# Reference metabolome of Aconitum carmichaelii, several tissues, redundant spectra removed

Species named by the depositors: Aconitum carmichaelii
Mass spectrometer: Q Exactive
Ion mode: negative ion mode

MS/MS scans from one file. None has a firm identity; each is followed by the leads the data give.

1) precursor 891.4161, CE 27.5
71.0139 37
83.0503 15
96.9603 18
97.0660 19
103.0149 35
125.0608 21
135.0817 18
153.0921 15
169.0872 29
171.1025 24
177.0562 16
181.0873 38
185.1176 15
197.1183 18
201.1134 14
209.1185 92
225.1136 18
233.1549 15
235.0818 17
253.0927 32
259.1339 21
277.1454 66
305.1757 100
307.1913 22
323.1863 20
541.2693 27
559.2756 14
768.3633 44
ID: Fragments with one fitting formula: 135.0817 C9H11O-, 125.0608 C7H9O2-, 97.0660 C6H9O-, 83.0503 C5H7O-, 71.0139 C3H3O2-. No formula scored well. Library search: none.

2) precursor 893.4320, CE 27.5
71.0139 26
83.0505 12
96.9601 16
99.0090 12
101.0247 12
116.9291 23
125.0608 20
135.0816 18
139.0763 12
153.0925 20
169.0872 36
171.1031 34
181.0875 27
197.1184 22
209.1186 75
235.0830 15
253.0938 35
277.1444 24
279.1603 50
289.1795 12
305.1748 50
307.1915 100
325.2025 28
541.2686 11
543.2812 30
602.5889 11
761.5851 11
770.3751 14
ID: Fragments with one fitting formula: 171.1031 C9H15O3-, 135.0816 C9H11O-, 125.0608 C7H9O2-, 101.0247 C4H5O3-, 99.0090 C4H3O3-, 83.0505 C5H7O-, 71.0139 C3H3O2-. No formula scored well. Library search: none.

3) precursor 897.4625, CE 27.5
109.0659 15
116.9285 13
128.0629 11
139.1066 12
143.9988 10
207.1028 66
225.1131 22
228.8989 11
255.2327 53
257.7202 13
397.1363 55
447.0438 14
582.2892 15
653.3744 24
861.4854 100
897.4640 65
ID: Mass differences fit HCl to 861.4854. Fragments with one fitting formula: 109.0659 C7H9O-. No formula scored well. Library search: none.

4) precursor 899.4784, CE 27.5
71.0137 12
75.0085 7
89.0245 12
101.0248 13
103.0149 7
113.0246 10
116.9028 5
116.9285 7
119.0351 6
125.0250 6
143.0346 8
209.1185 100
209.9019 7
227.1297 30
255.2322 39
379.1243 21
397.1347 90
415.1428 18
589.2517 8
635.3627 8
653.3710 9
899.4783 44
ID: Fragments with one fitting formula: 125.0250 C6H5O3-, 113.0246 C5H5O3-, 101.0248 C4H5O3-, 89.0245 C3H5O3-, 75.0085 C2H3O3-, 71.0137 C3H3O2-. No formula scored well. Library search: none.

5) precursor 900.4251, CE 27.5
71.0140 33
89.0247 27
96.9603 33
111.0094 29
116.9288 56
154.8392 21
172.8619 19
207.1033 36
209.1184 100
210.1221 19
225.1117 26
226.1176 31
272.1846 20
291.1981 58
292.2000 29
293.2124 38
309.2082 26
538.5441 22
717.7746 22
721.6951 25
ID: Fragments with one fitting formula: 111.0094 C5H3O3-, 89.0247 C3H5O3-, 71.0140 C3H3O2-. Often a marker: 89.0247 (lactate); isomers are possible. No formula scored well. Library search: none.

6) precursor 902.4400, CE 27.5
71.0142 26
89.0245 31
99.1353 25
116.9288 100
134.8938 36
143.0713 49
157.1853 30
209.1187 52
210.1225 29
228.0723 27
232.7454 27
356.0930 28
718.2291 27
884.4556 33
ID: Fragments with one fitting formula: 89.0245 C3H5O3-, 71.0142 C3H3O2-. Often a marker: 89.0245 (lactate); isomers are possible. No formula scored well. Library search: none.

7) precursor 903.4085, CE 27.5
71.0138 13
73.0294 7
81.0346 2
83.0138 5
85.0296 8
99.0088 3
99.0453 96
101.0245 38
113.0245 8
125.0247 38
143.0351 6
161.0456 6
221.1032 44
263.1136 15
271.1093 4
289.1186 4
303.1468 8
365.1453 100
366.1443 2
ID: Fragments with one fitting formula: 125.0247 C6H5O3-, 113.0245 C5H5O3-, 101.0245 C4H5O3-, 99.0453 C5H7O2-, 85.0296 C4H5O2-, 73.0294 C3H5O2-, 71.0138 C3H3O2-. No formula scored well. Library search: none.

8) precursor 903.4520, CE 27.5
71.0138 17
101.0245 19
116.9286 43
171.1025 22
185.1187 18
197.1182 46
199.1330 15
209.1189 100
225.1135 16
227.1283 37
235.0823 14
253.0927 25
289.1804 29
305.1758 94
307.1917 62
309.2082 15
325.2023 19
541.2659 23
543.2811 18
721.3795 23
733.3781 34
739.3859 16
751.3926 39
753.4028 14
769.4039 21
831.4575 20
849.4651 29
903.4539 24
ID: Fragments with one fitting formula: 101.0245 C4H5O3-, 71.0138 C3H3O2-. No formula scored well. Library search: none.

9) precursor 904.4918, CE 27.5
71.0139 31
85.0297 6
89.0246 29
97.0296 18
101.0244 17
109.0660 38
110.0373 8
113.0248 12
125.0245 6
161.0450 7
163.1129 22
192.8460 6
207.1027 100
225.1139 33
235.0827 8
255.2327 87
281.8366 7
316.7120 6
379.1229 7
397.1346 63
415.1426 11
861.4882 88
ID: Mass differences fit HNCO to 861.4882. Fragments with one fitting formula: 163.1129 C11H15O-, 125.0245 C6H5O3-, 113.0248 C5H5O3-, 109.0660 C7H9O-, 101.0244 C4H5O3-, 97.0296 C5H5O2-, 89.0246 C3H5O3-, 85.0297 C4H5O2-, 71.0139 C3H3O2-. Often a marker: 89.0246 (lactate); isomers are possible. No formula scored well. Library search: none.

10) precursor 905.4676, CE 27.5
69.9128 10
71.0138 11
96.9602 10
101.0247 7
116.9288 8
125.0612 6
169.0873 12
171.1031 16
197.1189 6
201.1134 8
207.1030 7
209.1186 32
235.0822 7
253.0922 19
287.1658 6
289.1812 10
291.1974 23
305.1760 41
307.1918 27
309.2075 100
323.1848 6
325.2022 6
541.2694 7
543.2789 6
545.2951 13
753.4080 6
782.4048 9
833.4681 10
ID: Fragments with one fitting formula: 171.1031 C9H15O3-, 125.0612 C7H9O2-, 101.0247 C4H5O3-, 71.0138 C3H3O2-. No formula scored well. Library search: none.

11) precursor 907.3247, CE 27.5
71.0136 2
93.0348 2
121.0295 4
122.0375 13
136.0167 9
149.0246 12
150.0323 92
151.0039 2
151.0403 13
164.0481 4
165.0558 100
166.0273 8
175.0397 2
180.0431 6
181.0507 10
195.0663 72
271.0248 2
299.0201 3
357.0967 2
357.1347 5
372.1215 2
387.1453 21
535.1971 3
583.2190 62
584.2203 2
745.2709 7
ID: [M-H]- of C43H56O21; a weak lead is COc1cc(C(O)C(CO)Oc2c(OC)cc(C3OCC4C(c5ccc(OC6OC(CO)C(O)C(O)C6O)c(OC)c5)OCC34)cc2OC)ccc1OC1OC(CO)C(O)C(O)C1O or something close to it.
Annotated peaks: 745.2709 C37H45O16- (loss of C6H10O5); 583.2190 C31H35O11-; 387.1453 C21H23O7-; 357.1347 C20H21O6-; 195.0663 C10H11O4-; 181.0507 C9H9O4-; 165.0558 C9H9O3-; 151.0403 C8H7O3-; 150.0323 C8H6O3-•; 149.0246 C8H5O3-; 122.0375 C7H6O2-•; 121.0295 C7H5O2-
Ranked candidates for C43H56O21 [M-H]-: 0.20 COc1cc(C(O)C(CO)Oc2c(OC)cc(C3OCC4C(c5ccc(OC6OC(CO)C(O)C(O)C6O)c(OC)c5)OCC34)cc2OC)ccc1OC1OC(CO)C(O)C(O)C1O; 0.09 COc1cc(C2OCC3C(c4cc(OC)c(O)c(C(CO)C(O)c5cc(OC)c(OC6OC(CO)C(O)C(O)C6O)c(OC)c5)c4)OCC23)ccc1OC1OC(CO)C(O)C(O)C1O; 0.71 something else

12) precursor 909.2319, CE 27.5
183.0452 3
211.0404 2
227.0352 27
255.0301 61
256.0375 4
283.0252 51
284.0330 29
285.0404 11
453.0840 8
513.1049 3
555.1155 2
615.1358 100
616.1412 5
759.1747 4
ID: Tentative composition C40H45O24-.
Annotated peaks: 615.1358 C29H27O15-; 453.0840 C23H17O10-; 285.0404 C15H9O6-; 284.0330 C15H8O6-•; 227.0352 C13H7O4-

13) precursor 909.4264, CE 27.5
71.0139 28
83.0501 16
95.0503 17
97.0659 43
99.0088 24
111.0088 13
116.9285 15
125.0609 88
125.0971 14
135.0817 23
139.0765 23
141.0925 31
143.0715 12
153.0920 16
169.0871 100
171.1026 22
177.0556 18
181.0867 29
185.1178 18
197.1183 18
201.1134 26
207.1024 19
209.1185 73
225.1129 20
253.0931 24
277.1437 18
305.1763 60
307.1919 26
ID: Fragments with one fitting formula: 143.0715 C7H11O3-, 141.0925 C8H13O2-, 135.0817 C9H11O-, 125.0971 C8H13O-, 125.0609 C7H9O2-, 111.0088 C5H3O3-, 99.0088 C4H3O3-, 97.0659 C6H9O-, 95.0503 C6H7O-, 83.0501 C5H7O-, 71.0139 C3H3O2-. No formula scored well. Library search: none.

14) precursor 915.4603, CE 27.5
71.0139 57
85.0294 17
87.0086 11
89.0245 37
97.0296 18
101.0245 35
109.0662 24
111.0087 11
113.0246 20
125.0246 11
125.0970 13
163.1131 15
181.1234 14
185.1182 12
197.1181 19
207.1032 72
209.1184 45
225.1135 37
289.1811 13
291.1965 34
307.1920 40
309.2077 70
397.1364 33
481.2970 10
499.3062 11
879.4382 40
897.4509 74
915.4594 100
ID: Ion C45H71O19-, likely [M-H]- of C45H72O19; structure open.
Annotated peaks: 915.4594 C45H71O19- (precursor); 897.4509 C45H69O18- (loss of H2O); 879.4382 C45H67O17- (loss of 2 H2O); 499.3062 C30H43O6-; 481.2970 C30H41O5-; 397.1364 C15H25O12-; 309.2077 C18H29O4-; 307.1920 C18H27O4-; 291.1965 C18H27O3-; 289.1811 C18H25O3-; 225.1135 C12H17O4-; 209.1184 C12H17O3-; 207.1032 C12H15O3-; 197.1181 C11H17O3-; 185.1182 C10H17O3-; 181.1234 C11H17O2-; 163.1131 C11H15O-; 125.0970 C8H13O-; 125.0246 C6H5O3-; 113.0246 C5H5O3-; 111.0087 C5H3O3-; 109.0662 C7H9O-; 101.0245 C4H5O3-; 97.0296 C5H5O2-; 89.0245 C3H5O3-; 87.0086 C3H3O3-; 85.0294 C4H5O2-; 71.0139 C3H3O2-

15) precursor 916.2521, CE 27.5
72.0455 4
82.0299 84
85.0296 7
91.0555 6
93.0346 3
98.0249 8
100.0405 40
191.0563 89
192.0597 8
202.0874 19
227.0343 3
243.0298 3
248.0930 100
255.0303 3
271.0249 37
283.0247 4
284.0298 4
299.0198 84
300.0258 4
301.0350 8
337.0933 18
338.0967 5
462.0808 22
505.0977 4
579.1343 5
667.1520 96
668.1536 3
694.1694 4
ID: Fragments with one fitting formula: 100.0405 C4H6NO2-, 98.0249 C4H4NO2-, 91.0555 C7H7-, 85.0296 C4H5O2-, 82.0299 C4H4NO-. No formula scored well. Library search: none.

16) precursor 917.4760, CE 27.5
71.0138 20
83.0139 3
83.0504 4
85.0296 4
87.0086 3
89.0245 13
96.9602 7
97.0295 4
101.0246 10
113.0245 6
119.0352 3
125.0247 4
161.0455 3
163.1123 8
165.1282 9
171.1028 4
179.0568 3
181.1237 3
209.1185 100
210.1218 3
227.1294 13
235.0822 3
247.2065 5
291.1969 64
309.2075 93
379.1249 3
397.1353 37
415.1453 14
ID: Fragments with one fitting formula: 113.0245 C5H5O3-, 101.0246 C4H5O3-, 89.0245 C3H5O3-, 71.0138 C3H3O2-. No formula scored well. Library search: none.

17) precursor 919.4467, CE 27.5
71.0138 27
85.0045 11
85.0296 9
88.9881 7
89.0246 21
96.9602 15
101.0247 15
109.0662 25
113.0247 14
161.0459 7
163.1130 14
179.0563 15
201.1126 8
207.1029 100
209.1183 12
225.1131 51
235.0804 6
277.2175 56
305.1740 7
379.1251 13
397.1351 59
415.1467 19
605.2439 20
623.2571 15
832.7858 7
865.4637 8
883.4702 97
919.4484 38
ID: Mass differences fit HCl to 883.4702. Fragments with one fitting formula: 163.1130 C11H15O-, 161.0459 C6H9O5-, 113.0247 C5H5O3-, 109.0662 C7H9O-, 101.0247 C4H5O3-, 89.0246 C3H5O3-, 85.0296 C4H5O2-, 71.0138 C3H3O2-. Often a marker: 89.0246 (lactate); isomers are possible. No formula scored well. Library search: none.

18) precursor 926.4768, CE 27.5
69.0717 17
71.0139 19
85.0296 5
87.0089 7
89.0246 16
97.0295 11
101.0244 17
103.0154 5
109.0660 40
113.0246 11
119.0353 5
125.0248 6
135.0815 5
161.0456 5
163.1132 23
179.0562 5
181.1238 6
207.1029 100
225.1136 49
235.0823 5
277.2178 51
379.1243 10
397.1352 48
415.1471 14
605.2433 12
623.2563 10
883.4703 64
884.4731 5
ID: Mass differences fit HNCO to 883.4703. Fragments with one fitting formula: 163.1132 C11H15O-, 135.0815 C9H11O-, 125.0248 C6H5O3-, 119.0353 C4H7O4-, 113.0246 C5H5O3-, 109.0660 C7H9O-, 101.0244 C4H5O3-, 97.0295 C5H5O2-, 89.0246 C3H5O3-, 87.0089 C3H3O3-, 85.0296 C4H5O2-, 71.0139 C3H3O2-, 69.0717 C5H9-. Often a marker: 89.0246 (lactate); isomers are possible. No formula scored well. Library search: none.

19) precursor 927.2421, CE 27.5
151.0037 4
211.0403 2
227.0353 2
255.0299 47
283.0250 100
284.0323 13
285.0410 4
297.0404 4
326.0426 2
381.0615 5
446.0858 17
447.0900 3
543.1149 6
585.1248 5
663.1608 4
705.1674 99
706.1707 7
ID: Tentative composition C40H47O25-.
Annotated peaks: 705.1674 C32H33O18-; 663.1608 C23H35O22-; 585.1248 C28H25O14-; 543.1149 C26H23O13-; 446.0858 C21H18O11-•; 381.0615 C20H13O8-; 285.0410 C15H9O6-; 284.0323 C15H8O6-•
